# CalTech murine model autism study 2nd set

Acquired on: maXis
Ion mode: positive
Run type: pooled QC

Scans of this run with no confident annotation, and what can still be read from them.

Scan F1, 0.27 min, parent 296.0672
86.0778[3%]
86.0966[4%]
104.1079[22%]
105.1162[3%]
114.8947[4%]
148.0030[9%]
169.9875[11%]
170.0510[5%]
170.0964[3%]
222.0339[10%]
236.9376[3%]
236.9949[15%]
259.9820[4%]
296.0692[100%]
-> The ion is C8H20KNO6P+. A better scan would help confirm this.

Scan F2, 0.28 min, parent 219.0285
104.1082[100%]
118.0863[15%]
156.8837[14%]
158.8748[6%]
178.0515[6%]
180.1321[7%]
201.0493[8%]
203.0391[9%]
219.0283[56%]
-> No confident match or formula.

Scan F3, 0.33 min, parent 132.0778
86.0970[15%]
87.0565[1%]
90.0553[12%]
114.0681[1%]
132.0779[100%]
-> The ion is C4H10N3O2+.

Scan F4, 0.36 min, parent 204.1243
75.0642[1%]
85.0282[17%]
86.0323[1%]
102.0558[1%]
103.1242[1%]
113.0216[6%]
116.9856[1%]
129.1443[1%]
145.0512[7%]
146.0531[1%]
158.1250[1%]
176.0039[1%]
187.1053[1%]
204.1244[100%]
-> The ion is C9H18NO4+. A better scan would help confirm this.
Ranked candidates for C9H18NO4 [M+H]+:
Acetylcarnitine, CC(=O)OC(CC(=O)O)C[N+](C)(C)C: 30%
none of these: 70%
Peak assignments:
85.0282 C4H5O2+ (loss of C5H13NO2)
145.0512 C6H9O4+ (loss of C3H9N)
204.1244 C9H18NO4+ (precursor)

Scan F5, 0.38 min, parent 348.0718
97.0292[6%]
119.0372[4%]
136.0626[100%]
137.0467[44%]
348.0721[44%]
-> [M+H]+ of C10H14N5O7P, probably adenosine 5'-monophosphate, Nc1ncnc2c1ncn2C1OC(COP(=O)(O)O)C(O)C1O.
Ranked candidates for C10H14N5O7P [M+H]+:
adenosine 5'-monophosphate, Nc1ncnc2c1ncn2C1OC(COP(=O)(O)O)C(O)C1O: 81%
3'-AMP, Nc1ncnc2c1ncn2C1OC(CO)C(OP(=O)(O)O)C1O: 3%
none of these: 16%
Peak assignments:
97.0292 C5H5O2+
348.0721 C10H15N5O7P+ (precursor)

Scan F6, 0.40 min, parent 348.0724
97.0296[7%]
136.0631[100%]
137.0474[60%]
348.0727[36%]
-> [M+H]+ of C10H14N5O7P, probably adenosine 5'-monophosphate, Nc1ncnc2c1ncn2C1OC(COP(=O)(O)O)C(O)C1O.
Ranked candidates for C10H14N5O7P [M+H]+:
adenosine 5'-monophosphate, Nc1ncnc2c1ncn2C1OC(COP(=O)(O)O)C(O)C1O: 80%
3'-AMP, Nc1ncnc2c1ncn2C1OC(CO)C(OP(=O)(O)O)C1O: 3%
none of these: 17%
Peak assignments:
97.0296 C5H5O2+
348.0727 C10H15N5O7P+ (precursor)

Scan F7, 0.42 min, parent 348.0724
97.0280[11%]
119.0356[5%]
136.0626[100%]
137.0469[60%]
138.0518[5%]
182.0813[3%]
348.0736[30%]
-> [M+H]+ of C10H14N5O7P, probably adenosine 5'-monophosphate, Nc1ncnc2c1ncn2C1OC(COP(=O)(O)O)C(O)C1O.
Ranked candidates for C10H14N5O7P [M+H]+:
adenosine 5'-monophosphate, Nc1ncnc2c1ncn2C1OC(COP(=O)(O)O)C(O)C1O: 78%
3'-AMP, Nc1ncnc2c1ncn2C1OC(CO)C(OP(=O)(O)O)C1O: 3%
none of these: 19%
Peak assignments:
97.0280 C5H5O2+
348.0736 C10H15N5O7P+ (precursor)

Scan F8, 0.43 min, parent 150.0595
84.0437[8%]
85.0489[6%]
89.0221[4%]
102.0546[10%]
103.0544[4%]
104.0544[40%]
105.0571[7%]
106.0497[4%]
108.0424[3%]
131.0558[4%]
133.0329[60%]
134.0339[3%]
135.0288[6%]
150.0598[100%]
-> [M+H]+ of C5H11NO2S, probably Methionine, CSCCC(N)C(=O)O. Class: Carboxylic acids and derivatives. A better scan would help confirm this.
Ranked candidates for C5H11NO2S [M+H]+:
Methionine, CSCCC(N)C(=O)O: 82%
none of these: 18%
Peak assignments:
84.0437 C4H6NO+ (loss of CH6OS)
102.0546 C4H8NO2+ (loss of CH4S)
104.0544 C4H10NS+ (loss of CH2O2)
133.0329 C5H9O2S+ (loss of NH3)
150.0598 C5H12NO2S+ (precursor)

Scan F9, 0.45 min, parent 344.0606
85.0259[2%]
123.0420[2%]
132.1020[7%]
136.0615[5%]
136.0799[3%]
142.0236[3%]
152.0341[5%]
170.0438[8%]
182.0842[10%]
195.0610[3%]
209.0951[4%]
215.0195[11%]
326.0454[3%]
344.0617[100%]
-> Neutral losses: C5H7NO3 to 215.0195.

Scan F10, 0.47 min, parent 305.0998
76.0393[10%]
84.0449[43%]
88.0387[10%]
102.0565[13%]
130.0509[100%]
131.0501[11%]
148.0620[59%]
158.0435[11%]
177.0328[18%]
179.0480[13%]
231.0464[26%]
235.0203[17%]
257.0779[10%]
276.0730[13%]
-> Ion C11H17N2O8+, likely [M+H]+ of C11H16N2O8; structure open.
Ranked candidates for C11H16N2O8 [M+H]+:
spaglumic acid, CC(=O)NC(CC(=O)O)C(=O)NC(CCC(=O)O)C(=O)O: 13%
CC(=O)NC(CC(=O)NC(CCC(=O)O)C(=O)O)C(=O)O: 8%
none of these: 79%
Peak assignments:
76.0393 C2H6NO2+
84.0449 C4H6NO+
88.0387 C3H6NO2+
102.0565 C4H8NO2+
130.0509 C5H8NO3+ (loss of C6H9NO5)
131.0501 C9H7O+ (loss of C2H10N2O7)
148.0620 C5H10NO4+ (loss of C6H7NO4)
179.0480 C8H7N2O3+ (loss of C3H10O5)
235.0203 C6H7N2O8+ (loss of C5H10)
257.0779 C10H13N2O6+ (loss of CH4O2)
276.0730 C10H14NO8+ (loss of CH3N)

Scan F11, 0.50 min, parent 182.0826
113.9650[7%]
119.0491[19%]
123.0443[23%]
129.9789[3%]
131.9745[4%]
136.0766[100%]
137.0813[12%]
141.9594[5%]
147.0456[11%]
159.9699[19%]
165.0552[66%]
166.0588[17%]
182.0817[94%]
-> [M+H]+ of C9H11NO3, probably Tyrosine, NC(Cc1ccc(O)cc1)C(=O)O. A better scan would help confirm this.
Ranked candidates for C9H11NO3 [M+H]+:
Tyrosine, NC(Cc1ccc(O)cc1)C(=O)O: 86%
none of these: 14%
Peak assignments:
119.0491 C8H7O+ (loss of CH5NO2)
123.0443 C7H7O2+ (loss of C2H5NO)
136.0766 C8H10NO+ tyrosine immonium
147.0456 C9H7O2+ (loss of H2O + NH3)
165.0552 C9H9O3+ (loss of NH3)
182.0817 C9H12NO3+ (precursor)

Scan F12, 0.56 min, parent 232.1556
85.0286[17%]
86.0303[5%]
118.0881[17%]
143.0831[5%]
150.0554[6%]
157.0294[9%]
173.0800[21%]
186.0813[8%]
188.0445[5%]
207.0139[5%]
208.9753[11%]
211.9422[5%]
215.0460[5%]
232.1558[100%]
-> Ion formula probably C11H22NO4+.

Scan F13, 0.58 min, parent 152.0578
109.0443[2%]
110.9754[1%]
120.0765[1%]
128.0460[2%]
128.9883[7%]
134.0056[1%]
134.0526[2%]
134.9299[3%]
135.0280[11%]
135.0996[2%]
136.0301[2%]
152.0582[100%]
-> The ion is C5H6N5O+. A better scan would help confirm this.

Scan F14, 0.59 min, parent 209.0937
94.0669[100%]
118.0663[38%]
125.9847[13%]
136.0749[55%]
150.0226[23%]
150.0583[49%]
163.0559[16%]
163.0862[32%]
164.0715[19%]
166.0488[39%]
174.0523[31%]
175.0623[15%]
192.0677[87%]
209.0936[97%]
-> Tentatively Kynurenine, Nc1ccccc1C(=O)CC(N)C(=O)O (C10H12N2O3, [M+H]+).
Ranked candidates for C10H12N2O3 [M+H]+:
Kynurenine, Nc1ccccc1C(=O)CC(N)C(=O)O: 58%
none of these: 42%
Peak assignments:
94.0669 C6H8N+ (loss of C4H5NO3)
118.0663 C8H8N+ (loss of C2H5NO3)
136.0749 C8H10NO+ (loss of C2H3NO2)
163.0862 C9H11N2O+ (loss of CH2O2)
164.0715 C9H10NO2+ (loss of CH3NO)
192.0677 C10H10NO3+ (loss of NH3)
209.0936 C10H13N2O3+ (precursor)

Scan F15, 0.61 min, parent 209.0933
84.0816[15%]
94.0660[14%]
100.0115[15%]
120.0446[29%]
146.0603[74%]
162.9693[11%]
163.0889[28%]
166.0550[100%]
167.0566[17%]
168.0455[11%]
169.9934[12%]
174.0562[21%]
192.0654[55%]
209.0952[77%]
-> Ion C10H13N2O3+, likely [M+H]+ of C10H12N2O3; structure open.
Peak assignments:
84.0816 C5H10N+ (loss of C5H3NO3)
94.0660 C6H8N+ (loss of C4H5NO3)
120.0446 C7H6NO+ (loss of C3H7NO2)
146.0603 C9H8NO+ (loss of CH5NO2)
163.0889 C9H11N2O+ (loss of CH2O2)
174.0562 C10H8NO2+ (loss of H2O + NH3)
192.0654 C10H10NO3+ (loss of NH3)
209.0952 C10H13N2O3+ (precursor)

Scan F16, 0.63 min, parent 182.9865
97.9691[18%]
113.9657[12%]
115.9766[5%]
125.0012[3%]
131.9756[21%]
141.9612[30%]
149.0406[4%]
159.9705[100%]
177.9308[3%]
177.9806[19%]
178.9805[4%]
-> Reads as inorganic or metal-containing ion.

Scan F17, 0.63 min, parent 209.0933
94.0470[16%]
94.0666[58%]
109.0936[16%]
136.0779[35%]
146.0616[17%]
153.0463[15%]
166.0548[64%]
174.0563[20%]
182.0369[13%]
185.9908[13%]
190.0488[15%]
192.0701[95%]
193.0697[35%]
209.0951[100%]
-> The ion is C10H13N2O3+.

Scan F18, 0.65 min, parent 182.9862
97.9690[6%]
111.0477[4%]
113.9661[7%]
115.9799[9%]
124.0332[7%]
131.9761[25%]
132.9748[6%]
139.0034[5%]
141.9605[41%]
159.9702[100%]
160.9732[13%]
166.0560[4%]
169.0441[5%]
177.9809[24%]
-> Reads as inorganic or metal-containing ion.

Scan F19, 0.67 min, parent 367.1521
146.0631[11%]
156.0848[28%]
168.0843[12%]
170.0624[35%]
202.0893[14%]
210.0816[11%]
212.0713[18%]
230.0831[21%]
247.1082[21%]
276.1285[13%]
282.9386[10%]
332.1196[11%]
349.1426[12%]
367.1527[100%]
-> Ion formula probably C17H23N2O7+. This spectrum alone may not be enough to confirm it.
Peak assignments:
170.0624 C11H8NO+ (loss of C6H15NO6)
202.0893 C12H12NO2+ (loss of C5H11NO5)
230.0831 C13H12NO3+ (loss of C4H11NO4)
247.1082 C13H15N2O3+ (loss of C4H8O4)
349.1426 C17H21N2O6+ (loss of H2O)
367.1527 C17H23N2O7+ (precursor)

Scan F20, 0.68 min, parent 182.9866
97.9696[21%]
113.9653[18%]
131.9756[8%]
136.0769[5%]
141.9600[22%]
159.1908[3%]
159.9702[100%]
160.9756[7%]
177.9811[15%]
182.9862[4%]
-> Reads as inorganic or metal-containing ion.

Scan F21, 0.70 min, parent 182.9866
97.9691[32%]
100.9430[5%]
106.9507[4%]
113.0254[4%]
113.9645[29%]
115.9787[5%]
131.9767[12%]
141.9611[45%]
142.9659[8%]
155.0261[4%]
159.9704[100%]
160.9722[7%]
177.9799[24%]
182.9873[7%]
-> Reads as inorganic or metal-containing ion.

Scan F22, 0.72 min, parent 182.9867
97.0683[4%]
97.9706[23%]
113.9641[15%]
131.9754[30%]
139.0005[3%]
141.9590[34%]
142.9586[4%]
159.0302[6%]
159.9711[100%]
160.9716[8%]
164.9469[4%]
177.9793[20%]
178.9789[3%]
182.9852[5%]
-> Reads as inorganic or metal-containing ion.

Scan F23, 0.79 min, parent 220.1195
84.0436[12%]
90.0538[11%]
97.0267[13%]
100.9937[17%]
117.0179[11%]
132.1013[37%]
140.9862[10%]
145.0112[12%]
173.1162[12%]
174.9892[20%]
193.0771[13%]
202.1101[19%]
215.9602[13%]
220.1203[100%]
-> Ion formula probably C9H18NO5+.

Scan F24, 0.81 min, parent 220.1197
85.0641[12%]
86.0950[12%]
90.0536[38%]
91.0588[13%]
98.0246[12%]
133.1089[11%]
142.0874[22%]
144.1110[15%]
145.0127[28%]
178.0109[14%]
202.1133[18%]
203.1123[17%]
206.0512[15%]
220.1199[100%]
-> Ion formula probably C9H18NO5+.

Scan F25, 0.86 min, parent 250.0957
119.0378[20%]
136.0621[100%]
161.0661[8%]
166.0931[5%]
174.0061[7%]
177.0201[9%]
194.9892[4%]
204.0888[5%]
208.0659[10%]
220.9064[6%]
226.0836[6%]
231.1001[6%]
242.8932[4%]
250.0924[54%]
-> Ion formula probably C10H12N5O3+. A better scan would help confirm this.
Peak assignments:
136.0621 C5H6N5+ (loss of C5H6O3)
161.0661 C4H9N4O3+ (loss of C6H3N)
204.0888 C9H10N5O+ (loss of CH2O2)
250.0924 C10H12N5O3+ (precursor)

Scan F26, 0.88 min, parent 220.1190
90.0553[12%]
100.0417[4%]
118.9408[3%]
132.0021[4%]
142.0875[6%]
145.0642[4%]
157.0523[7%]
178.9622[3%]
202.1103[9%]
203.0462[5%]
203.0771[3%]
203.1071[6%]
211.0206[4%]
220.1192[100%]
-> Tentatively pantothenic acid, CC(C)(CO)C(O)C(=O)NCCC(=O)O (C9H17NO5, [M+H]+).

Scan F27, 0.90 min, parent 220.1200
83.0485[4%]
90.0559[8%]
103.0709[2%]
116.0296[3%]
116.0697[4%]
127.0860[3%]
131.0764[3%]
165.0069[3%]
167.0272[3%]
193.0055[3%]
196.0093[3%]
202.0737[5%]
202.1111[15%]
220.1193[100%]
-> Ion formula probably C9H18NO5+.

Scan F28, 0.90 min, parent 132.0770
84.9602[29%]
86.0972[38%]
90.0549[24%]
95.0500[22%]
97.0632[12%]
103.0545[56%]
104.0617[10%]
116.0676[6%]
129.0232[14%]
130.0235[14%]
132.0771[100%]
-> The ion is C4H10N3O2+. A better scan would help confirm this.

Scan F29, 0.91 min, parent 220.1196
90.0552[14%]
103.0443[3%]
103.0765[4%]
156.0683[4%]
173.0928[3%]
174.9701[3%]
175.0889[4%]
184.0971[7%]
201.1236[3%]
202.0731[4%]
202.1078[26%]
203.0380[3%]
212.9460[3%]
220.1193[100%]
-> Ion C9H18NO5+, likely [M+H]+ of C9H17NO5; structure open.
Ranked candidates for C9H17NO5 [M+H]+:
pantothenic acid, CC(C)(CO)C(O)C(=O)NCCC(=O)O: 35%
2-[(2,4-dihydroxy-3-methylpentanoyl)amino]propanoic acid, CC(NC(=O)C(O)C(C)C(C)O)C(=O)O: 4%
2-[(2,4-dihydroxy-3,3-dimethylbutanoyl)amino]propanoic acid, CC(NC(=O)C(O)C(C)(C)CO)C(=O)O: 4%
none of these: 57%
Peak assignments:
90.0552 C3H8NO2+ (loss of C6H10O3)
103.0765 C5H11O2+ (loss of C4H7NO3)
184.0971 C9H14NO3+ (loss of 2 H2O)
202.1078 C9H16NO4+ (loss of H2O)
220.1193 C9H18NO5+ (precursor)
